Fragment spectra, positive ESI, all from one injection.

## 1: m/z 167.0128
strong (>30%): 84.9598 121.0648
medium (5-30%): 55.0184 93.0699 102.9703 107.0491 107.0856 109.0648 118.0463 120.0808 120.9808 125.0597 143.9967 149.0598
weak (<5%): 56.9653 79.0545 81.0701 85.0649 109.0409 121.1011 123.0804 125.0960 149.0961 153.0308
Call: Likely calcium adduct ion: CaC5H7N2O2+. This scan alone may not settle the call. Estimated probability 0.84. tR 53 s.

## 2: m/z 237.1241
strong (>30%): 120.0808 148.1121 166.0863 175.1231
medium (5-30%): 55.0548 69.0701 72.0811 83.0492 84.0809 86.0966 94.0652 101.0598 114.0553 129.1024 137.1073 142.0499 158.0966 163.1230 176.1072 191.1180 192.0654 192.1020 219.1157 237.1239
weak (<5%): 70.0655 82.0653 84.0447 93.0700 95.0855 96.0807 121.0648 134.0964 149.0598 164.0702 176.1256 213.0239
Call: Likely formula C12H16N2O3 ([M+H]+, ion C12H17N2O3+). Estimated probability 0.84. tR 54 s.
Candidates for C12H16N2O3 [M+H]+, with the chance of each: Ala-phe, CC(N)C(=O)NC(Cc1ccccc1)C(=O)O 0.17; something else 0.83
Assigned peaks: 55.0548 = C4H7+; 69.0701 = C5H9+; 70.0655 = C4H8N+; 72.0811 = C4H10N+; 82.0653 = C5H8N+; 83.0492 = C5H7O+; 84.0809 = C5H10N+; 86.0966 = C5H12N+; 93.0700 = C7H9+; 94.0652 = C6H8N+; 101.0598 = C5H9O2+; 114.0553 = C5H8NO2+; 120.0808 = C8H10N+; 121.0648 = C8H9O+; 129.1024 = C6H13N2O+; 134.0964 = C9H12N+; 137.1073 = C8H13N2+; 142.0499 = C6H8NO3+ loss of C6H9N; 148.1121 = C10H14N+ loss of C2H3NO3; 158.0966 = C11H12N+ loss of CH5NO3; 163.1230 = C10H15N2+ loss of C2H2O3; 166.0863 = C9H12NO2+ loss of C3H5NO; 175.1231 = C11H15N2+ loss of CH2O3; 176.1072 = C11H14NO+ loss of CH3NO2; 191.1180 = C11H15N2O+ loss of CH2O2; 192.0654 = C10H10NO3+ loss of C2H7N; 192.1020 = C11H14NO2+ loss of CH3NO; 237.1239 = C12H17N2O3+ precursor

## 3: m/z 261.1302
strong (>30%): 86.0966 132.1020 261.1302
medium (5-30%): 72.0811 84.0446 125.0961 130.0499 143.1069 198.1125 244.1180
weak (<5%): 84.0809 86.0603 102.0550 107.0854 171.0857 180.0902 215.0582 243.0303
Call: Low-mass fragments fit 107.0854 C8H11+. Formula: undetermined. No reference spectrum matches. tR 59 s.

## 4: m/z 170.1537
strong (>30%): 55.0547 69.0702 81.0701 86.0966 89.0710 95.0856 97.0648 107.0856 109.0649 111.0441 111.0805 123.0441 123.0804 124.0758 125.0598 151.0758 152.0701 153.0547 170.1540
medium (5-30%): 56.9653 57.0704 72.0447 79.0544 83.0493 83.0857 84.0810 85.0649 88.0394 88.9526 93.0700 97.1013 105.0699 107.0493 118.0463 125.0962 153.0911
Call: Ion formula C10H20NO+; adduct and structure open. tR 60 s.

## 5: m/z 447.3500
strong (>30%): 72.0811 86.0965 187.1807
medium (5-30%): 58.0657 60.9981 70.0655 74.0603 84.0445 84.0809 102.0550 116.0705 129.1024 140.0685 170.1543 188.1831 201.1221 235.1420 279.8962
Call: Low-mass fragments fit 116.0705 C5H10NO2+, 102.0550 C4H8NO2+, 86.0965 C5H12N+, 84.0809 C5H10N+, 84.0445 C4H6NO+, 74.0603 C3H8NO+, 72.0811 C4H10N+, 70.0655 C4H8N+, 58.0657 C3H8N+. Formula: undetermined. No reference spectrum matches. tR 62 s.

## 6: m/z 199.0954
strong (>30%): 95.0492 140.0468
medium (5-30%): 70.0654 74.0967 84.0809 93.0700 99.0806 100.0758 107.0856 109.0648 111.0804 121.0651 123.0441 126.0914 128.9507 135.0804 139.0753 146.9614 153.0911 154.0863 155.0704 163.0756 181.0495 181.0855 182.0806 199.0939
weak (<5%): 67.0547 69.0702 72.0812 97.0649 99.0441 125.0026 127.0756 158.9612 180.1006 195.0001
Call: Likely formula C10H14O4 ([M+H]+, ion C10H15O4+). This scan alone may not settle the call. Estimated probability 0.89. tR 63 s.
Assigned peaks: 67.0547 = C5H7+; 69.0702 = C5H9+; 93.0700 = C7H9+; 95.0492 = C6H7O+; 97.0649 = C6H9O+; 99.0441 = C5H7O2+; 99.0806 = C6H11O+; 107.0856 = C8H11+ loss of C2H4O4; 109.0648 = C7H9O+ loss of C3H6O3; 111.0804 = C7H11O+ loss of C3H4O3; 121.0651 = C8H9O+ loss of C2H6O3; 123.0441 = C7H7O2+ loss of C3H8O2; 127.0756 = C7H11O2+ loss of C3H4O2; 135.0804 = C9H11O+ loss of CH2O2 + H2O; 139.0753 = C8H11O2+ loss of C2H4O2; 140.0468 = C7H8O3+•; 153.0911 = C9H13O2+ loss of CH2O2; 155.0704 = C8H11O3+ loss of C2H4O; 163.0756 = C10H11O2+ loss of 2 H2O; 181.0855 = C10H13O3+ loss of H2O

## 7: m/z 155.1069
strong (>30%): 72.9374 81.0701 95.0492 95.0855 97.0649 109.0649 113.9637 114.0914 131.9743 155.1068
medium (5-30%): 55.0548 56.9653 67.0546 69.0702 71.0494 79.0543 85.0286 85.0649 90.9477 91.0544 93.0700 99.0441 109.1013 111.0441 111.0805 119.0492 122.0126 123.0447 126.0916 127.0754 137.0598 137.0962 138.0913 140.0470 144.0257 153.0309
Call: Likely formula C9H14O2 ([M+H]+, ion C9H15O2+). Estimated probability 0.83. tR 64 s.
Assigned peaks: 55.0548 = C4H7+; 67.0546 = C5H7+ loss of C4H8O2; 69.0702 = C5H9+ loss of C4H6O2; 71.0494 = C4H7O+ loss of C5H8O; 79.0543 = C6H7+ loss of C3H8O2; 81.0701 = C6H9+ loss of C3H6O2; 85.0286 = C4H5O2+ loss of C5H10; 85.0649 = C5H9O+ loss of C4H6O; 91.0544 = C7H7+ loss of C2H8O2; 93.0700 = C7H9+ loss of C2H6O2; 95.0492 = C6H7O+ loss of C3H8O; 95.0855 = C7H11+ loss of C2H4O2; 97.0649 = C6H9O+ loss of C3H6O; 99.0441 = C5H7O2+ loss of C4H8; 109.0649 = C7H9O+ loss of C2H6O; 109.1013 = C8H13+ loss of CH2O2; 111.0441 = C6H7O2+ loss of C3H8; 111.0805 = C7H11O+ loss of C2H4O; 127.0754 = C7H11O2+ loss of C2H4; 137.0962 = C9H13O+ loss of H2O; 155.1068 = C9H15O2+ precursor

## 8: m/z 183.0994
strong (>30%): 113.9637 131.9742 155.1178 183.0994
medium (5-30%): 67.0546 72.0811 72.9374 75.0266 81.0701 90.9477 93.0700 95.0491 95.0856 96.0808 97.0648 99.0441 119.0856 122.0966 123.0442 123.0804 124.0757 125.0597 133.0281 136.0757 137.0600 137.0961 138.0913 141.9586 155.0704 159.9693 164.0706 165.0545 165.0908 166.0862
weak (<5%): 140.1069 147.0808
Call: Ion formula C6H11N6O+; adduct and structure open. This scan alone may not settle the call. Much of the strong signal is not assigned to this ion. tR 64 s.

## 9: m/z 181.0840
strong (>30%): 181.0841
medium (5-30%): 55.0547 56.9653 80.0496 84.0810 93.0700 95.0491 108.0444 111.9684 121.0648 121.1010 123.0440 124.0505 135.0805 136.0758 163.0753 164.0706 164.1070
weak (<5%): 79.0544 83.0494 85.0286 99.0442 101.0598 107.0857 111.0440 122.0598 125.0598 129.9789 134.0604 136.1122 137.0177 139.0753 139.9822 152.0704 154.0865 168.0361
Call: Low-mass fragments fit 85.0286 C4H5O2+, 55.0547 C4H7+. Formula: undetermined. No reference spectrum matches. tR 64 s.

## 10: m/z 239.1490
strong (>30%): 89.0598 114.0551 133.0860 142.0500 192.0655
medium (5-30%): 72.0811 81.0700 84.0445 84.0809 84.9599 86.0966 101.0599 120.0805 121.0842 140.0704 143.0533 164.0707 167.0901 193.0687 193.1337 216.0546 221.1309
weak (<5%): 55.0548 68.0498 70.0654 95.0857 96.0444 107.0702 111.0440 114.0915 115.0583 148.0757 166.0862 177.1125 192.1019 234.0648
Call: Likely pentaethylene glycol, OCCOCCOCCOCCOCCO or a close isomer (C10H22O6, [M+H]+). Much of the strong signal is not assigned to this ion. tR 64 s.

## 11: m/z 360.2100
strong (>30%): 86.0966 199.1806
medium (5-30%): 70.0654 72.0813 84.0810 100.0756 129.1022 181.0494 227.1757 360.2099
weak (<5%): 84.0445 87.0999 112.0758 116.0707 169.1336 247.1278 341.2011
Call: Likely formula C16H29N3O6 ([M+H]+, ion C16H30N3O6+). Estimated probability 0.97. tR 69 s.
Candidates for C16H29N3O6 [M+H]+, with the chance of each: Ile-Ile-Asp, CCC(C)C(N)C(=O)NC(C(=O)NC(CC(=O)O)C(=O)O)C(C)CC 0.11; Ile-Leu-Asp, CCC(C)C(N)C(=O)NC(CC(C)C)C(=O)NC(CC(=O)O)C(=O)O 0.09; Leu-Ile-Asp, CCC(C)C(NC(=O)C(N)CC(C)C)C(=O)NC(CC(=O)O)C(=O)O 0.08; Leu-Leu-Asp, CC(C)CC(N)C(=O)NC(CC(C)C)C(=O)NC(CC(=O)O)C(=O)O 0.06; something else 0.66
Assigned peaks: 70.0654 = C4H8N+; 72.0813 = C4H10N+; 84.0810 = C5H10N+; 86.0966 = C5H12N+; 100.0756 = C5H10NO+; 112.0758 = C6H10NO+; 129.1022 = C6H13N2O+; 169.1336 = C9H17N2O+; 181.0494 = C9H9O4+; 199.1806 = C11H23N2O+; 227.1757 = C12H23N2O2+; 247.1278 = C10H19N2O5+; 360.2099 = C16H30N3O6+ precursor

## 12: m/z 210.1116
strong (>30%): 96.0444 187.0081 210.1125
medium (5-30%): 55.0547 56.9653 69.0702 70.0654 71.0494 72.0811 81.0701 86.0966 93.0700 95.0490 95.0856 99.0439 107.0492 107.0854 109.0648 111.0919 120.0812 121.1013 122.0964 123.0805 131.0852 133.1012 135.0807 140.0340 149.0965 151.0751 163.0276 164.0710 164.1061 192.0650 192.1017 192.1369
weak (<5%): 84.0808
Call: Likely formula C11H15NO3 ([M+H]+, ion C11H16NO3+). Estimated probability 0.76. tR 70 s.
Candidates for C11H15NO3 [M+H]+, with the chance of each: CN1C(=O)C2(C)C3CCC(O3)C2(C)C1=O 0.39; CC12C(=O)C(N)C(=O)C1(C)C1CCC2O1 0.03; something else 0.58
Assigned peaks: 55.0547 = C4H7+; 69.0702 = C5H9+; 70.0654 = C4H8N+; 71.0494 = C4H7O+; 72.0811 = C4H10N+; 81.0701 = C6H9+; 84.0808 = C5H10N+; 86.0966 = C5H12N+; 93.0700 = C7H9+; 95.0490 = C6H7O+; 95.0856 = C7H11+; 96.0444 = C5H6NO+; 99.0439 = C5H7O2+; 107.0492 = C7H7O+; 107.0854 = C8H11+; 109.0648 = C7H9O+; 120.0812 = C8H10N+ loss of C3H6O3; 122.0964 = C8H12N+ loss of C3H4O3; 123.0805 = C8H11O+ loss of C3H5NO2; 131.0852 = C10H11+ loss of CH5NO3; 133.1012 = C10H13+ loss of CH3NO3; 135.0807 = C9H11O+ loss of C2H5NO2; 140.0340 = C6H6NO3+ loss of C5H10; 149.0965 = C10H13O+ loss of CH3NO2; 151.0751 = C9H11O2+ loss of C2H5NO; 164.0710 = C9H10NO2+ loss of C2H6O; 164.1061 = C10H14NO+ loss of CH2O2; 192.1017 = C11H14NO2+ loss of H2O; 210.1125 = C11H16NO3+ precursor

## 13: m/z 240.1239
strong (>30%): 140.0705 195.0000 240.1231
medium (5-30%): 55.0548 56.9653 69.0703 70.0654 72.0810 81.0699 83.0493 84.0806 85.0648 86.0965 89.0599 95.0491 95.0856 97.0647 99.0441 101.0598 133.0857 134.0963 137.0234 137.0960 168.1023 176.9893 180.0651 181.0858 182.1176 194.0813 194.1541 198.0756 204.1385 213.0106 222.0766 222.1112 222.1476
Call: Tentative composition C12H18NO4+. This scan alone may not settle the call. Estimated probability 0.83. tR 70 s.
Assigned peaks: 55.0548 = C4H7+; 69.0703 = C5H9+; 70.0654 = C4H8N+; 72.0810 = C4H10N+; 81.0699 = C6H9+; 83.0493 = C5H7O+; 84.0806 = C5H10N+; 85.0648 = C5H9O+; 86.0965 = C5H12N+; 89.0599 = C4H9O2+; 95.0491 = C6H7O+; 95.0856 = C7H11+; 97.0647 = C6H9O+; 99.0441 = C5H7O2+; 101.0598 = C5H9O2+; 133.0857 = C6H13O3+; 134.0963 = C9H12N+; 137.0234 = C7H5O3+; 137.0960 = C9H13O+; 140.0705 = C7H10NO2+; 168.1023 = C9H14NO2+ loss of C3H4O2; 180.0651 = C9H10NO3+ loss of C3H8O; 181.0858 = C10H13O3+ loss of C2H5NO; 182.1176 = C10H16NO2+ loss of C2H2O2; 194.0813 = C10H12NO3+ loss of C2H6O; 198.0756 = C9H12NO4+ loss of C3H6; 222.1112 = C12H16NO3+ loss of H2O; 240.1231 = C12H18NO4+ precursor

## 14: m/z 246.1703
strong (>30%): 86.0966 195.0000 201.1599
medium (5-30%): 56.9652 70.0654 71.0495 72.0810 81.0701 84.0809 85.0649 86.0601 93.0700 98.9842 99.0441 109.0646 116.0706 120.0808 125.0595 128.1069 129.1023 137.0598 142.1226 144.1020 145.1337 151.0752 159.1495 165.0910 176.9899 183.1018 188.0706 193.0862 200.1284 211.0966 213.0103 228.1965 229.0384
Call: Tentative composition C12H24NO4+. This scan alone may not settle the call. Much of the strong signal is not assigned to this ion. tR 73 s.

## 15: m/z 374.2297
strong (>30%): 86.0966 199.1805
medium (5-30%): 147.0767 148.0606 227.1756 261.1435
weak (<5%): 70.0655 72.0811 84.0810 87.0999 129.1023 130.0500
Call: Tentatively Ile-Ile-Glu, CCC(C)C(N)C(=O)NC(C(=O)NC(CCC(=O)O)C(=O)O)C(C)CC or a related isomer (C17H31N3O6, [M+H]+). Estimated probability 0.51. tR 78 s.
Candidates for C17H31N3O6 [M+H]+, with the chance of each: Ile-Ile-Glu, CCC(C)C(N)C(=O)NC(C(=O)NC(CCC(=O)O)C(=O)O)C(C)CC 0.17; Leu-Leu-Glu, CC(C)CC(N)C(=O)NC(CC(C)C)C(=O)NC(CCC(=O)O)C(=O)O 0.10; Ile-Leu-Glu, CCC(C)C(N)C(=O)NC(CC(C)C)C(=O)NC(CCC(=O)O)C(=O)O 0.07; Leu-Ile-Glu, CCC(C)C(NC(=O)C(N)CC(C)C)C(=O)NC(CCC(=O)O)C(=O)O 0.05; something else 0.61
Assigned peaks: 72.0811 = C4H10N+; 86.0966 = C5H12N+; 130.0500 = C5H8NO3+; 147.0767 = C5H11N2O3+; 148.0606 = C5H10NO4+; 199.1805 = C11H23N2O+; 227.1756 = C12H23N2O2+; 261.1435 = C11H21N2O5+

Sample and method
Species: Homo sapiens
Mass spectrometer: Q Exactive
Study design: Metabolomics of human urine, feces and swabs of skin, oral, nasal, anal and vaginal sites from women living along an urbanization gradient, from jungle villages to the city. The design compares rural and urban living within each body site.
Method: C18 positive ESI, Q Exactive
Extract: ethanol-water (9:1)
Clinical group: healthy
Material: feces
Title: Amerindians UrbanizationGradient
MassIVE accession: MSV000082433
